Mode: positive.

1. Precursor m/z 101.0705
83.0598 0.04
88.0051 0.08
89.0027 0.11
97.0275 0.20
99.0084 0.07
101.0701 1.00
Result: Best ion formula, uncertain: C4H9N2O+. This scan alone may not settle the call. RT = 9.5 min

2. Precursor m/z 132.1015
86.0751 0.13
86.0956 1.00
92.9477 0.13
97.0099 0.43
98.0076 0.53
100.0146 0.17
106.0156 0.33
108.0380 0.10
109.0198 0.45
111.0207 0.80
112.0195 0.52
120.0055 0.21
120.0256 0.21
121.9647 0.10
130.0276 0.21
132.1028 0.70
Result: Tentatively Leucine, CC(C)CC(N)C(=O)O or a related isomer (C6H13NO2, [M+H]+). Much of the strong signal is not assigned to this ion. RT = 10.6 min

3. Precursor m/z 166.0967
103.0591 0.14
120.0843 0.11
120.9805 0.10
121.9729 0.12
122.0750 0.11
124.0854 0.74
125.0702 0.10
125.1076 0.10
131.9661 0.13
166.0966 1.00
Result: Best ion formula, uncertain: C8H12N3O+. This scan alone may not settle the call. RT = 11.1 min

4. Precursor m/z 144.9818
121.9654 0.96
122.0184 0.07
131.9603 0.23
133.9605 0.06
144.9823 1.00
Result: Best ion formula, uncertain: C2H7ClO3P+. This scan alone may not settle the call. Much of the strong signal is not assigned to this ion. RT = 10.1 min

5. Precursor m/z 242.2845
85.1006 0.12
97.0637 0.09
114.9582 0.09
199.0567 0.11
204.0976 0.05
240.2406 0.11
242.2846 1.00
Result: Composition C16H36N+; not identified further. RT = 10.7 min

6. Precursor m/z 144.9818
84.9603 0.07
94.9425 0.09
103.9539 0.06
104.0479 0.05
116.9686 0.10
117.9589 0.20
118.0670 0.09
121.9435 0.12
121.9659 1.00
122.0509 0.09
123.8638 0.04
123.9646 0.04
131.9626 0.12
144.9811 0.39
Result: Best ion formula, uncertain: C2H7ClO3P+. This scan alone may not settle the call. Much of the strong signal is not assigned to this ion. RT = 9.5 min

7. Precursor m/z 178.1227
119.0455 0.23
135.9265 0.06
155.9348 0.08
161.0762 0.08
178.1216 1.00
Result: Best ion formula, uncertain: C11H16NO+. RT = 10.1 min

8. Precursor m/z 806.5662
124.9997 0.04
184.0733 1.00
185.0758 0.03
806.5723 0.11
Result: Likely formula C46H80NO8P ([M+H]+, ion C46H81NO8P+). Class: Glycerophospholipids. RT = 10.8 min

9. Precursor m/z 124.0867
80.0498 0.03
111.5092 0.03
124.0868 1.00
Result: Composition C6H10N3+; not identified further. This scan alone may not settle the call. RT = 10.6 min

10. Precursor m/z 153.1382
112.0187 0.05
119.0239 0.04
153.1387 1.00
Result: Best ion formula, uncertain: C9H17N2+. This scan alone may not settle the call. RT = 10.6 min

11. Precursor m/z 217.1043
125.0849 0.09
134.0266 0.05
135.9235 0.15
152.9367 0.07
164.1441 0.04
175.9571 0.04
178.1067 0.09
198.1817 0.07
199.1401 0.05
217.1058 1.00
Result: Reads as inorganic or metal-containing ion. This scan alone may not settle the call. RT = 11.0 min

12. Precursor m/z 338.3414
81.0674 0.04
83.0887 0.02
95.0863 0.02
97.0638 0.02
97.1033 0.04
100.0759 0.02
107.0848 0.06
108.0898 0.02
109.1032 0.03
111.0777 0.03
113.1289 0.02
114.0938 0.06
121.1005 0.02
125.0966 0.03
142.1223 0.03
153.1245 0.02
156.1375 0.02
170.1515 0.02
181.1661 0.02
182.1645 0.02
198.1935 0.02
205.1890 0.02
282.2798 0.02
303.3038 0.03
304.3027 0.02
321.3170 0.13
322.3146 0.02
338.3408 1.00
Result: Assigned ions: 303.3038 C22H39+, 282.2798 C18H36NO+, 156.1375 C9H18NO+, 142.1223 C8H16NO+, 125.0966 C8H13O+, 107.0848 C8H11+. Composition C22H44NO+; not identified further. RT = 9.4 min

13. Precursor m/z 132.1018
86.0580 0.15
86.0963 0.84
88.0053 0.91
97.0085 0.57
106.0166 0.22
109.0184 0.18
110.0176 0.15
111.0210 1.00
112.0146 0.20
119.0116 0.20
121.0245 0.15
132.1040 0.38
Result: Composition C6H14NO2+; not identified further. Much of the strong signal is not assigned to this ion. RT = 9.9 min

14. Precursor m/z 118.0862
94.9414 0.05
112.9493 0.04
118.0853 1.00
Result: Best ion formula, uncertain: C5H12NO2+. This scan alone may not settle the call. RT = 11.1 min

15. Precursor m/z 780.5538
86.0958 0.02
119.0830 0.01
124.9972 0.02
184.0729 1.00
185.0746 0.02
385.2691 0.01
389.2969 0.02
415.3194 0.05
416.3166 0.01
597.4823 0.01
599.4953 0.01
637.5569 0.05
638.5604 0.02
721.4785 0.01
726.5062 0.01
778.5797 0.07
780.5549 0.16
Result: Best ion formula, uncertain: C42H80NNaO8P+. Class: Glycerophospholipids. This ion alone may not settle the call. RT = 10.5 min

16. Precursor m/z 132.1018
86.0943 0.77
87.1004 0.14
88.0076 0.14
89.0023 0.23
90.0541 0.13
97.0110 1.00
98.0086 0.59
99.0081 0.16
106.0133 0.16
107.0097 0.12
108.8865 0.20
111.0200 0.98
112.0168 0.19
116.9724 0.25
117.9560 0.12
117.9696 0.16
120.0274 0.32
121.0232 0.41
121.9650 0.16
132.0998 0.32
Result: Likely formula C6H13NO2 ([M+H]+, ion C6H14NO2+). Much of the strong signal is not assigned to this ion. RT = 9.4 min

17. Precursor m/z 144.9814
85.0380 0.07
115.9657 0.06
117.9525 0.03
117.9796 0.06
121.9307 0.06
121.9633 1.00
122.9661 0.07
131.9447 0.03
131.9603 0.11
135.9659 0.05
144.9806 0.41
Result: Reads as inorganic or metal-containing ion. RT = 10.6 min

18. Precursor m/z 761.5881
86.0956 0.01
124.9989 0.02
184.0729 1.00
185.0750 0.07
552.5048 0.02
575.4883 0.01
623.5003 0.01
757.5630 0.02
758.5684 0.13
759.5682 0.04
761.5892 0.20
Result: A weak lead: PC 34:1, C42H82NO8P, [M+H]+. The selected precursor is its M+1 isotope peak. RT = 10.7 min

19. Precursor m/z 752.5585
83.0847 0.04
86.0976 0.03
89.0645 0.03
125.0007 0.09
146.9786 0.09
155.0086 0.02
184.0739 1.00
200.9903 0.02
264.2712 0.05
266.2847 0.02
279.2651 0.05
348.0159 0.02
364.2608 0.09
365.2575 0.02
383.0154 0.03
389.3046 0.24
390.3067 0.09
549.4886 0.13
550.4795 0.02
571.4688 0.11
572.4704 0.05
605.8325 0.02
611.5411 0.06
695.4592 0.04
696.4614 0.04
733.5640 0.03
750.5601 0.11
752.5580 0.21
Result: Main product ions: 389.3046 C25H41O3+, 184.0739 C5H15NO4P+. Best ion formula, uncertain: C43H79NO7P+. Class: Glycerophospholipids. RT = 9.5 min

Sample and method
MS platform: maXis
Run type: pooled QC
Dataset: CalTech murine model autism study
